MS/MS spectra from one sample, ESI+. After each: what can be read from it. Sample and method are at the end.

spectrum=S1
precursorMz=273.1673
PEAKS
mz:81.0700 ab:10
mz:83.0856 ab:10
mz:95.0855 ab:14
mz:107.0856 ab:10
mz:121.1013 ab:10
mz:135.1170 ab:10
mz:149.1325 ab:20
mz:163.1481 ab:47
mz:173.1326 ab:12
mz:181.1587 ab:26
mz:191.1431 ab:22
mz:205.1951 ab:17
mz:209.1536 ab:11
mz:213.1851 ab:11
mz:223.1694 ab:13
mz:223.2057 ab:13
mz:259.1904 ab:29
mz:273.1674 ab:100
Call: Fragments with one fitting formula: 173.1326 C13H17+, 163.1481 C12H19+, 149.1325 C11H17+, 135.1170 C10H15+, 121.1013 C9H13+, 107.0856 C8H11+, 95.0855 C7H11+, 83.0856 C6H11+. Retention 1341 s.

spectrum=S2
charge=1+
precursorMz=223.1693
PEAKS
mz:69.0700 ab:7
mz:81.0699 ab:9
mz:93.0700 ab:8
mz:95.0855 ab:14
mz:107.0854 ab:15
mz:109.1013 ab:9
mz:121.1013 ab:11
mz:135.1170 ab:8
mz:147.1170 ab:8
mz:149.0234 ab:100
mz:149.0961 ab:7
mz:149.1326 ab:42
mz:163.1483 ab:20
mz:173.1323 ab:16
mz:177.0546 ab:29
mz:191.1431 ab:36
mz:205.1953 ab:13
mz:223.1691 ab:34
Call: Precursor loses CH4O to 191.1431, C2H4O2 to 163.1483. Fragment formulas: 191.1431 C13H19O+, 163.1483 C12H19+, 149.1326 C11H17+. Ion formula C14H23O2+; adduct and structure open. Retention 1339 s.

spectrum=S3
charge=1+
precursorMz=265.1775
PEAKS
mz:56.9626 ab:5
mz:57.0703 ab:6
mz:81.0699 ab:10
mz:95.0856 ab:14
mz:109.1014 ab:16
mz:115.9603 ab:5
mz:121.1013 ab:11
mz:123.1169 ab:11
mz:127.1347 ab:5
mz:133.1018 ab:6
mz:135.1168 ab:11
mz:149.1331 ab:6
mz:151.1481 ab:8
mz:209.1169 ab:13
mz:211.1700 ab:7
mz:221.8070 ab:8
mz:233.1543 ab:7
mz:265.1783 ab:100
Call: Likely formula C14H26O3 ([M+Na]+, ion C14H26NaO3+). This ion alone may not settle the call. Retention 1338 s.

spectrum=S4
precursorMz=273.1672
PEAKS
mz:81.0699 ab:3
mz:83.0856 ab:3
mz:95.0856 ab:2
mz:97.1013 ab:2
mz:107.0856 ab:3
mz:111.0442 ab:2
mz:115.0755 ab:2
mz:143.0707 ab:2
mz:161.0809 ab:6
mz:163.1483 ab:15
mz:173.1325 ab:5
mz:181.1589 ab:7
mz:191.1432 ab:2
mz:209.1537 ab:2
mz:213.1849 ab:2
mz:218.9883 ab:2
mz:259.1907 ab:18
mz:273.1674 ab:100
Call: Fragments with one fitting formula: 173.1325 C13H17+, 163.1483 C12H19+, 107.0856 C8H11+, 97.1013 C7H13+, 95.0856 C7H11+, 83.0856 C6H11+, 81.0699 C6H9+. Retention 1383 s.

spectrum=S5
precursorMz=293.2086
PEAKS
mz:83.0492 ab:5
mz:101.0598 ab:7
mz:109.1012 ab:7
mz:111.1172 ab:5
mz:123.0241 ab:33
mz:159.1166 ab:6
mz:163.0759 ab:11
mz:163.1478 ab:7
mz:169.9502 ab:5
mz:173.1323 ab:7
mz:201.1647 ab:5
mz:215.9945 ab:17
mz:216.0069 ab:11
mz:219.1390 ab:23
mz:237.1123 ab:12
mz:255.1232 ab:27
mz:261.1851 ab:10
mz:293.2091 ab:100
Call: Ion formula C16H30NaO3+; adduct and structure open. This ion alone may not settle the call. Retention 1335 s.

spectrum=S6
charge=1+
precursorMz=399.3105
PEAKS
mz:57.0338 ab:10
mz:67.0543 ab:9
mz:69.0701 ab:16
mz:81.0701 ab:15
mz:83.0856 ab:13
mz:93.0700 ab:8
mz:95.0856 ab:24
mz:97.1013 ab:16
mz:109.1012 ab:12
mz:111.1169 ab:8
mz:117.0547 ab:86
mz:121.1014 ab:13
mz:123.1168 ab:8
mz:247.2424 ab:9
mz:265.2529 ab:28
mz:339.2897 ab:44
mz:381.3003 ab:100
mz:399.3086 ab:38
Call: Precursor loses H2O to 381.3003, C2H4O2 to 339.2897. Main product ions: 381.3003 C23H41O4+, 339.2897 C21H39O3+, 265.2529 C18H33O+, 117.0547 C5H9O3+, 95.0856 C7H11+, 69.0701 C5H9+. Tentative composition C23H43O5+. Retention 1374 s.

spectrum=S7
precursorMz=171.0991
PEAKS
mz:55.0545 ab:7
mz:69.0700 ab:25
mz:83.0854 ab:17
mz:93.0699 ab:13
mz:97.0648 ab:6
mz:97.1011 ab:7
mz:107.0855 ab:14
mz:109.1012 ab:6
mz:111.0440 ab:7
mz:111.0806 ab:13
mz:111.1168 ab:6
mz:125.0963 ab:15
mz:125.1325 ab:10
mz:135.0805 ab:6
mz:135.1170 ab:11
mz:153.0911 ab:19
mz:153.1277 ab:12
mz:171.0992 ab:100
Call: Fragments with one fitting formula: 111.0440 C6H7O2+, 97.0648 C6H9O+. Retention 1365 s.

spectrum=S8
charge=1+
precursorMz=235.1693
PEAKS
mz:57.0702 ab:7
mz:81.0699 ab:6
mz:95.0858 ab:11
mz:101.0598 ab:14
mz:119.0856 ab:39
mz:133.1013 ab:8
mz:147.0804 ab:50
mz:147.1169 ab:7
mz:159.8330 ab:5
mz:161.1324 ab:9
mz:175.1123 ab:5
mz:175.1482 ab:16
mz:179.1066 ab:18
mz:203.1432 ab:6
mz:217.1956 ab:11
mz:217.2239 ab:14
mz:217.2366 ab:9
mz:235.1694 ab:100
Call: Precursor loses CH4O to 203.1432, C4H8 to 179.1066, C2H4O2 to 175.1482. Fragments: 179.1066 C11H15O2+, 175.1482 C13H19+, 147.0804 C10H11O+, 119.0856 C9H11+. Likely formula C15H22O2 ([M+H]+, ion C15H23O2+). Retention 1346 s.
Ranked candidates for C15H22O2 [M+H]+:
- 17% methyl 4-(4-tert-butylphenyl)butanoate, COC(=O)CCCc1ccc(C(C)(C)C)cc1
- 4% methyl 3-[4-(2-methylpropyl)phenyl]butanoate, COC(=O)CC(C)c1ccc(CC(C)C)cc1
- 79% something else

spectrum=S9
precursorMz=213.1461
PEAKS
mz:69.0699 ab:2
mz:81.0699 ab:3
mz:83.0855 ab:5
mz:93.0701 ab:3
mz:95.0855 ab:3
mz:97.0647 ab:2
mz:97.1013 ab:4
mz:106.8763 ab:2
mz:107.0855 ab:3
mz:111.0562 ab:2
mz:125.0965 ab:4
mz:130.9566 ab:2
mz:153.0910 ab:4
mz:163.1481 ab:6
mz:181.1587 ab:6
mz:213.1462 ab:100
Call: Assigned ions: 125.0965 C8H13O+, 97.1013 C7H13+, 83.0855 C6H11+, 81.0699 C6H9+. Tentative composition C10H22NaO3+. Retention 1375 s.

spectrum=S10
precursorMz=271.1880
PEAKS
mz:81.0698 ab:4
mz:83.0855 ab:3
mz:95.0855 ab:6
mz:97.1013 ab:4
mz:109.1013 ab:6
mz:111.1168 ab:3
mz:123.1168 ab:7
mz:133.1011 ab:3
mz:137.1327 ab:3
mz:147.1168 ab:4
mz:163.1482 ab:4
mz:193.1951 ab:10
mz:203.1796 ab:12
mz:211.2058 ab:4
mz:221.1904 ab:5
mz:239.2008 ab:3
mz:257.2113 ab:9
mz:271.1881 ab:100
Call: No annotation. Retention 1348 s.

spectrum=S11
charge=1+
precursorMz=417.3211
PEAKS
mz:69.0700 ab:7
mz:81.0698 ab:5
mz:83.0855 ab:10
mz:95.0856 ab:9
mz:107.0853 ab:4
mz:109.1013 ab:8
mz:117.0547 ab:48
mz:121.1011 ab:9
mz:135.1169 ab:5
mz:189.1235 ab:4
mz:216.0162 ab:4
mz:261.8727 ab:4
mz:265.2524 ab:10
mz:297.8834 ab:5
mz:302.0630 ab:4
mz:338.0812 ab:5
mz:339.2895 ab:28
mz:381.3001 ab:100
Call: Precursor loses 2 H2O to 381.3001. Main product ions: 381.3001 C23H41O4+, 339.2895 C21H39O3+, 117.0547 C5H9O3+. Tentative composition C23H45O6+. Retention 1373 s.

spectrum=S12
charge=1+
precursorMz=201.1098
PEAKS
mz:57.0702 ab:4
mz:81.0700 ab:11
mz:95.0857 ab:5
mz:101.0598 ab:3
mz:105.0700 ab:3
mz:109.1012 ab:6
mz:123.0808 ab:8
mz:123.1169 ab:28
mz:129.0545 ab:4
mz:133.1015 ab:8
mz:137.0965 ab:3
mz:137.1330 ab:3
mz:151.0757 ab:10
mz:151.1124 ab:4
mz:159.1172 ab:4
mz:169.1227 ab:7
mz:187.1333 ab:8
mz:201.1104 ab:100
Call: Tentative composition C8H18NaO4+. The call may need more than this one scan. Retention 1362 s.

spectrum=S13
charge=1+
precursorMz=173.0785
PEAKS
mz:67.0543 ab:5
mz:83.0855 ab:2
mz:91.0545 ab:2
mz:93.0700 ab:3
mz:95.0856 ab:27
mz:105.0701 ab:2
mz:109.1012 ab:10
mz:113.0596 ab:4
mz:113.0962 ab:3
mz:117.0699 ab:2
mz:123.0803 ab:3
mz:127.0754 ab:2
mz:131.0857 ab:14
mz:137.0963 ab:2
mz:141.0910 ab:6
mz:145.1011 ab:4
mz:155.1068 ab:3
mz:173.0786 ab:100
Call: Tentative composition C6H14NaO4+. The call may need more than this one scan. Retention 1363 s.

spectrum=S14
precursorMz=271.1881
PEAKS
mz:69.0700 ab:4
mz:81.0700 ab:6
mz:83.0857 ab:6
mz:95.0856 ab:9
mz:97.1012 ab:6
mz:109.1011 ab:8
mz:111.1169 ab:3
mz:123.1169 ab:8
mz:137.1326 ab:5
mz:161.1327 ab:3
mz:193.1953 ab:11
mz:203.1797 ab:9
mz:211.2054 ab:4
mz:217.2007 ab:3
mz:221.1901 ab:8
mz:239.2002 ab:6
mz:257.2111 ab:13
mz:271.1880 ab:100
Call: Fragments with one fitting formula: 69.0700 C5H9+. Retention 1370 s.

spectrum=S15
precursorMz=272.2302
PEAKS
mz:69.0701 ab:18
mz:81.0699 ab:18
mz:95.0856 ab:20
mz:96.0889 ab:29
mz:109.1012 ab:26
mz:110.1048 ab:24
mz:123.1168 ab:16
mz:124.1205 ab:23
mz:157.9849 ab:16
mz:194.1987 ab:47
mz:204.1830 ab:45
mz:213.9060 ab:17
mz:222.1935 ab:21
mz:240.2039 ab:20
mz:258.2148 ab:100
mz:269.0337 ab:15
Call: Precursor loses CH4O to 240.2039. Ion formula C16H31O3+; adduct and structure open. The selected precursor is its M+1 isotope peak. Retention 1368 s.

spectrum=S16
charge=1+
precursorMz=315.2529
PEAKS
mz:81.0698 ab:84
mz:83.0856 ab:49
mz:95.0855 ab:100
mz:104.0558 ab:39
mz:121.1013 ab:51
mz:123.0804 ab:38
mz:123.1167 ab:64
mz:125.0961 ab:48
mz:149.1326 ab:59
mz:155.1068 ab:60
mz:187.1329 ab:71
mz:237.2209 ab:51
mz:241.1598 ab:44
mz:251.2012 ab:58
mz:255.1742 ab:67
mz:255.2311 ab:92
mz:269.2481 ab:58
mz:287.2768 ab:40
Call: Precursor loses CH2O2 to 269.2481, C2H4O2 to 255.2311. Assigned ions: 255.2311 C16H31O2+, 95.0855 C7H11+. Likely formula C18H34O4 ([M+H]+, ion C18H35O4+). Retention 1365 s.
Ranked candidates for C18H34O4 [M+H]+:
- 6% Octadecanedioic acid, O=C(O)CCCCCCCCCCCCCCCCC(=O)O
- 94% something else

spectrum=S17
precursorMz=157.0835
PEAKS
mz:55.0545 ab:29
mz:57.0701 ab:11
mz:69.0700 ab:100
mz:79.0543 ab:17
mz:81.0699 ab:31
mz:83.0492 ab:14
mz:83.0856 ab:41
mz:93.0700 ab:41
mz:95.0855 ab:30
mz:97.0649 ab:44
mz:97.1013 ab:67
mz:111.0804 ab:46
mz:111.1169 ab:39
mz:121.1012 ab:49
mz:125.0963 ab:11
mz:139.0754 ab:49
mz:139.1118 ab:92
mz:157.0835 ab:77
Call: Fragments: 97.0649 C6H9O+, 83.0856 C6H11+, 69.0700 C5H9+. Likely formula C6H14O3 ([M+Na]+, ion C6H14NaO3+). Retention 1345 s.

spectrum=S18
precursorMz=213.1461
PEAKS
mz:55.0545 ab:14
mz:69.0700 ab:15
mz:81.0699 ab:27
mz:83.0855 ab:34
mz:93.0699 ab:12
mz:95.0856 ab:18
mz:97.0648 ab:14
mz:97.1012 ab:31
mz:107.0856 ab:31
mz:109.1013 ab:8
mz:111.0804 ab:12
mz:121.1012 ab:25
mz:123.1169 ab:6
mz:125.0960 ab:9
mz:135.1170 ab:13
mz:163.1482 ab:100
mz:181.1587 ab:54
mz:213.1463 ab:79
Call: Fragment formulas: 107.0856 C8H11+, 97.1012 C7H13+, 83.0855 C6H11+, 81.0699 C6H9+. Tentative composition C10H22NaO3+. Retention 1351 s.

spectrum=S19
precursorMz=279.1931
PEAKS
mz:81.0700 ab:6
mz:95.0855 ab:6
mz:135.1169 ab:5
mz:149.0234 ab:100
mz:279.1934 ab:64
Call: Ion formula C15H28NaO3+; adduct and structure open. This ion alone may not settle the call. Retention 1369 s.

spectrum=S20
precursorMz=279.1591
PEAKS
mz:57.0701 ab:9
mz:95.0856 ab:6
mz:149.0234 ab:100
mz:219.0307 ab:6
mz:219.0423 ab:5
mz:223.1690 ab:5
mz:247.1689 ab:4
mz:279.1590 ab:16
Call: Assigned ions: 149.0234 C8H5O3+, 57.0701 C4H9+. Tentatively Dibutyl phthalate, CCCCOC(=O)c1ccccc1C(=O)OCCCC or a related isomer (C16H22O4, [M+H]+). Likely class: Benzene and substituted derivatives. Retention 1382 s.
Ranked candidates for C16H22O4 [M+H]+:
- 57% Dibutyl phthalate, CCCCOC(=O)c1ccccc1C(=O)OCCCC
- 7% Diisobutyl phthalate, CC(C)COC(=O)c1ccccc1C(=O)OCC(C)C
- 6% MEHP, CCCCC(CC)COC(=O)c1ccccc1C(=O)O
- 4% Octyl hydrogen phthalate, CCCCCCCCOC(=O)c1ccccc1C(=O)O
- 3% bis(2-methylpropyl) benzene-1,4-dicarboxylate, CC(C)COC(=O)c1ccc(C(=O)OCC(C)C)cc1
- 23% something else

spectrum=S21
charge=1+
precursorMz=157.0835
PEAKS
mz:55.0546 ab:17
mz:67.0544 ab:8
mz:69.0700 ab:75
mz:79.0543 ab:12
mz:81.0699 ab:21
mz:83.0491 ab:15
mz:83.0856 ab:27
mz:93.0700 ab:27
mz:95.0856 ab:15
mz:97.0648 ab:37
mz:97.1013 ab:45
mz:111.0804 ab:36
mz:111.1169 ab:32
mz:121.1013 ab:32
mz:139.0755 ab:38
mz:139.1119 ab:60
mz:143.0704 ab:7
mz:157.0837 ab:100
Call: Assigned ions: 97.0648 C6H9O+, 83.0856 C6H11+, 69.0700 C5H9+. Likely formula C6H14O3 ([M+Na]+, ion C6H14NaO3+). Retention 1366 s.

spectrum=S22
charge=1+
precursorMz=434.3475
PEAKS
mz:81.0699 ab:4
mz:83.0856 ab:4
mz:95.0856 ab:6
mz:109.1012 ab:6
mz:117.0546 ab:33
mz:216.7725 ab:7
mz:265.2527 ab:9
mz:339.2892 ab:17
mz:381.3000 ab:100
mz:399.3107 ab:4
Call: Main product ions: 381.3000 C23H41O4+, 339.2892 C21H39O3+, 117.0546 C5H9O3+, 95.0856 C7H11+. Tentative composition C23H48NO6+. Retention 1376 s.

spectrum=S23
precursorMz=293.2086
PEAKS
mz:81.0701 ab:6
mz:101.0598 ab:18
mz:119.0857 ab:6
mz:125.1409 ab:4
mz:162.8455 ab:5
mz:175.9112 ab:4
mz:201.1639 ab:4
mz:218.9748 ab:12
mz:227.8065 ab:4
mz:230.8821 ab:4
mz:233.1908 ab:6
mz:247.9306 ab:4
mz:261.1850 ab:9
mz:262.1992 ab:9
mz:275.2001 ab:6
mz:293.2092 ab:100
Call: Ion formula C16H30NaO3+; adduct and structure open. This ion alone may not settle the call. Retention 1356 s.

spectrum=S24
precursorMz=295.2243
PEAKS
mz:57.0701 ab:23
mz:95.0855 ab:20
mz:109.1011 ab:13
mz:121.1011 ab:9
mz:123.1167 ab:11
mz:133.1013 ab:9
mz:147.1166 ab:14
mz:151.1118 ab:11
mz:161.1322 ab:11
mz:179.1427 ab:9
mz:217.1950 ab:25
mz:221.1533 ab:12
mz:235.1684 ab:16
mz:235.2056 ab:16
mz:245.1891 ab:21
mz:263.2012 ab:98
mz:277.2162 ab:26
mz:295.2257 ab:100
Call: Fragment formulas: 277.2162 C18H29O2+, 263.2012 C17H27O2+. Tentative composition C18H31O3+. Retention 1343 s.

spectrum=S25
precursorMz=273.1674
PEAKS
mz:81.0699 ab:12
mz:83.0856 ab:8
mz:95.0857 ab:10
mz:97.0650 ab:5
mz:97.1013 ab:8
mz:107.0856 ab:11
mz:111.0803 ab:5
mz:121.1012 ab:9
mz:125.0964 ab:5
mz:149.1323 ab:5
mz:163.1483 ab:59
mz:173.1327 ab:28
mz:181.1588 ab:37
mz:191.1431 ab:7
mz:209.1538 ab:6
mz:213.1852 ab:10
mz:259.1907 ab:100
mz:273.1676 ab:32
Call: Fragments with one fitting formula: 173.1327 C13H17+, 163.1483 C12H19+, 121.1012 C9H13+, 107.0856 C8H11+, 97.1013 C7H13+, 95.0857 C7H11+, 83.0856 C6H11+, 81.0699 C6H9+. Retention 1362 s.

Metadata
Listed for the study as a whole: Synechococcus, environmental samples
Instrument: Q Exactive HF
Preparation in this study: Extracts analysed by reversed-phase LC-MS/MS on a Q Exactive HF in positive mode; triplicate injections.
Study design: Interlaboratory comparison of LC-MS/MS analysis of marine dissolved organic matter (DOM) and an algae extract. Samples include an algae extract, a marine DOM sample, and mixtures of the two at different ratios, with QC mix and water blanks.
This injection: method: positive mode LC-MS/MS, Q Exactive HF; material: marine dissolved organic matter
Study: DOM Interlab-LCMS 2021 - Lab24
Accession: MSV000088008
